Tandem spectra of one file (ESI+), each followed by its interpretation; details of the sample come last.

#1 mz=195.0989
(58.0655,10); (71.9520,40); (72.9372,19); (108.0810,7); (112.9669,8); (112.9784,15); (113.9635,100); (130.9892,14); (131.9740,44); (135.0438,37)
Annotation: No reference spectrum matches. Formula: undetermined. Fragments with one fitting formula: 58.0655 C3H8N+. Observed at 3.4 min.

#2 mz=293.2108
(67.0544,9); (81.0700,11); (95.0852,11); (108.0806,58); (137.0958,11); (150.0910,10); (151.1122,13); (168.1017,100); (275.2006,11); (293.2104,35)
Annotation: The ion is C18H29O3+. Some main peaks are unassigned, so the spectrum may be mixed. Observed at 3.6 min.

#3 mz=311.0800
(68.0497,8) <C4H6N+>; (108.0442,45) <C6H6NO+>; (156.0111,76) <C6H6NO2S+ (piece *S(=O)(=O)c1ccc(N)cc1)>; (156.0765,100) <C6H10N3O2+ (piece *Nc1cc(OC)nc(OC)n1)>; (157.0147,13); (157.0807,15); (218.0227,13) <C6H8N3O4S+ (piece *S(=O)(=O)Nc1cc(OC)nc(OC)n1)>; (245.1027,18) <C12H13N4O2+ (H2O2S lost)>; (246.1060,8); (311.0798,93) <C12H15N4O4S+ precursor>
Annotation: [M+H]+ of C12H14N4O4S, probably Sulfadimethoxine, COc1cc(NS(=O)(=O)c2ccc(N)cc2)nc(OC)n1. Observed at 3.6 min.
Candidates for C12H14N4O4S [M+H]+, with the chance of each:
  Sulfadimethoxine, COc1cc(NS(=O)(=O)c2ccc(N)cc2)nc(OC)n1, p=0.79
  sulphamoprine, COc1cc(OC)nc(NS(=O)(=O)c2ccc(N)cc2)n1, p=0.09
  Sulfadoxine, COc1ncnc(NS(=O)(=O)c2ccc(N)cc2)c1OC, p=0.05
  none of these, p=0.07

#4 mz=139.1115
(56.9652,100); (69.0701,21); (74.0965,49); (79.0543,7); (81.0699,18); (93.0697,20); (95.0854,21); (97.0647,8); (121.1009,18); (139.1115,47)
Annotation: The ion is C9H15O+. Some main peaks are unassigned, so the spectrum may be mixed. Observed at 3.6 min.

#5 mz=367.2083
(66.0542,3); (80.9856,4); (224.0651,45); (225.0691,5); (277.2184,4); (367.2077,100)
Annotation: Tentative composition C18H32NaO6+. Observed at 3.7 min.

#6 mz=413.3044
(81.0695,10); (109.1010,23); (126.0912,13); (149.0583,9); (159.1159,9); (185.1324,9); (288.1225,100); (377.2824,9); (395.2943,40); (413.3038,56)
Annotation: Tentative composition C27H41O3+. Observed at 3.8 min.

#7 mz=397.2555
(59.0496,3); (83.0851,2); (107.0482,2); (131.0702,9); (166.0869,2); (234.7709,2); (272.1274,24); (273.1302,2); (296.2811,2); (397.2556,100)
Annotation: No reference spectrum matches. Formula: undetermined. Fragments with one fitting formula: 131.0702 C6H11O3+, 83.0851 C6H11+, 59.0496 C3H7O+. Observed at 3.9 min.

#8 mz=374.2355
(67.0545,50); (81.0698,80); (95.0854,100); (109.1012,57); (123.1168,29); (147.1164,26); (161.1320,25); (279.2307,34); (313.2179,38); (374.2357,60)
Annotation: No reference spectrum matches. Ranked ion formulas (unconfirmed): C19H36NO4S+ 0.89. Top candidate: [M+H]+ of C19H35NO4S. Under C19H36NO4S+: assigned ions: 313.2179 C18H33O2S+, 279.2307 C18H31O2+, 161.1320 C12H17+, 147.1164 C11H15+, 123.1168 C9H15+, 109.1012 C8H13+, 95.0854 C7H11+, 81.0698 C6H9+, 67.0545 C5H7+. Observed at 4.0 min.

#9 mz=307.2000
(83.0856,5) <C6H11+>; (122.0962,40) <C8H12N+>; (126.0912,8) <C7H12NO+>; (164.1068,10) <C10H14NO+>; (182.1173,100) <C10H16NO2+>; (183.1208,5); (247.1801,18) <C15H23N2O+ (C2H4O2 lost)>; (307.2010,8) <C17H27N2O3+ precursor>
Annotation: Tentative composition C17H27N2O3+. Observed at 4.1 min.

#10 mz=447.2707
(95.0856,12) <C7H11+>; (109.1010,10) <C8H13+>; (145.1008,10) <C11H13+>; (157.1009,11) <C12H13+>; (159.1165,19) <C12H15+>; (307.2409,11) <C23H31+>; (308.2448,21); (325.2513,31) <C23H33O+>; (335.2349,19); (447.2691,100) <C24H40NaO6+ precursor>
Annotation: Tentative composition C24H40NaO6+. Observed at 4.2 min.

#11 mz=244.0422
(105.0700,3); (107.0489,18) <C7H7O+>; (123.0437,26) <C7H7O2+>; (133.0645,31); (134.0676,5); (202.0316,17) <C11H8NOS+ (C2H2O lost)>; (216.0477,100) <C12H10NOS+ (CO lost)>; (217.0498,3); (244.0423,67) <C13H10NO2S+ precursor>
Annotation: Tentative composition C13H10NO2S+. Observed at 4.2 min.

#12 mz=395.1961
(124.0755,13) <C7H10NO+>; (165.1716,7); (240.1153,7); (265.8347,7); (266.1181,8) <C17H16NO2+>; (271.1199,100) <C16H17NO3+•>; (272.1275,65) <C16H18NO3+>; (345.2527,8); (377.2313,9); (395.1945,35) <C23H27N2O4+ precursor>
Annotation: Tentative composition C23H27N2O4+. A better scan would help confirm this. Observed at 4.3 min.

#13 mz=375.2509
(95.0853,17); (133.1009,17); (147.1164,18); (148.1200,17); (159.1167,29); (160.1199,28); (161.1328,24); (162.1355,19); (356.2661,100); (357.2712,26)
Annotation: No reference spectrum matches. Formula: undetermined. Fragments with one fitting formula: 161.1328 C12H17+, 159.1167 C12H15+, 147.1164 C11H15+, 133.1009 C10H13+, 95.0853 C7H11+. Observed at 4.5 min.

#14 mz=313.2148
(119.0854,80) <C9H11+>; (133.1010,55) <C10H13+>; (145.1010,38) <C11H13+>; (157.1007,57) <C12H13+>; (159.1173,27) <C12H15+>; (171.1165,72) <C13H15+>; (173.1319,20) <C13H17+>; (185.1324,27) <C14H17+>; (199.1473,21) <C15H19+>; (313.2158,100) <C21H29O2+ precursor>
Annotation: Tentative composition C21H29O2+. Observed at 4.5 min.

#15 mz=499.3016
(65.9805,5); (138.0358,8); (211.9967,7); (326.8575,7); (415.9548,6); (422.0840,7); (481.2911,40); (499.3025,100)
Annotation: Tentative composition C28H44NaO6+. Observed at 5.0 min.

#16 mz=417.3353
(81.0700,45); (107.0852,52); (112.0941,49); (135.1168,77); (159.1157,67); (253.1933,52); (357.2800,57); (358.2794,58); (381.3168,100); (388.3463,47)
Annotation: Ion C27H45O3+, likely [M+H]+ of C27H44O3; structure open. Observed at 5.1 min.

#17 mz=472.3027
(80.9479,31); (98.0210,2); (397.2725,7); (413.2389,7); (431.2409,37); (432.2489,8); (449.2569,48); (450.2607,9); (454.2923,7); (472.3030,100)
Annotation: Tentative composition C26H43NNaO5+. Another ion of the same compound would help confirm this. Some main peaks are unassigned, so the spectrum may be mixed. Observed at 5.1 min.

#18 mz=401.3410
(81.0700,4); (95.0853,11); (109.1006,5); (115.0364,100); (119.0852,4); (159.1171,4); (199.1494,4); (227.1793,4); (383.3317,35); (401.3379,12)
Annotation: Tentative composition C27H45O2+. Observed at 6.0 min.

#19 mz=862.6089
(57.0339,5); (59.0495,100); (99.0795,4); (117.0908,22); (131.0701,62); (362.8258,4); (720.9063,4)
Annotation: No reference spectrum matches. Formula: undetermined. Fragments with one fitting formula: 131.0701 C6H11O3+, 117.0908 C6H13O2+, 59.0495 C3H7O+. Observed at 6.4 min.

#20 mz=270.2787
(57.0704,10) <C4H9+>; (71.0859,13) <C5H11+>; (158.1545,42) <C9H20NO+>; (190.1558,7); (214.0863,6); (270.2791,100) <C17H36NO+ precursor>
Annotation: The ion is C17H36NO+. A better scan would help confirm this. Observed at 7.8 min.
Candidates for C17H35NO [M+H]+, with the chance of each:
  7-methyl-N-octyloctanamide, CCCCCCCCNC(=O)CCCCCC(C)C, p=0.22
  N-octylnonanamide, CCCCCCCCNC(=O)CCCCCCCC, p=0.08
  Capsi-amide, CC(=O)NCCCCCCCCCCCCC(C)C, p=0.05
  none of these, p=0.65

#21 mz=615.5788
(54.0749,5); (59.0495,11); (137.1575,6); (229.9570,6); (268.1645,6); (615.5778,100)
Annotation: The ion is C38H76N2NaO2+. Another ion of the same compound would help confirm this. Observed at 9.8 min.

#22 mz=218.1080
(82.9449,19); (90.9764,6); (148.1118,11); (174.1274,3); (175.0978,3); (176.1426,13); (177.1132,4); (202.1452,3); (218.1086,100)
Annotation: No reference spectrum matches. Formula: undetermined. Observed at 11.8 min.

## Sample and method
Source: Rattus norvegicus
Instrument: Q Exactive
Preparation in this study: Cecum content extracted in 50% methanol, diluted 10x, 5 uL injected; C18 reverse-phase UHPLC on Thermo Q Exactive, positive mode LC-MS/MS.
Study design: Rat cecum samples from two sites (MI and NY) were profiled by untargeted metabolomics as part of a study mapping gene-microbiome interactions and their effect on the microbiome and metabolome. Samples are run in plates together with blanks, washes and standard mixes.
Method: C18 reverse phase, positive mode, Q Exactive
Extract: 50% MeOH
Setting: site NY
Material: cecum
Data set: CMI - SEED - Cecum Metabolomics
MassIVE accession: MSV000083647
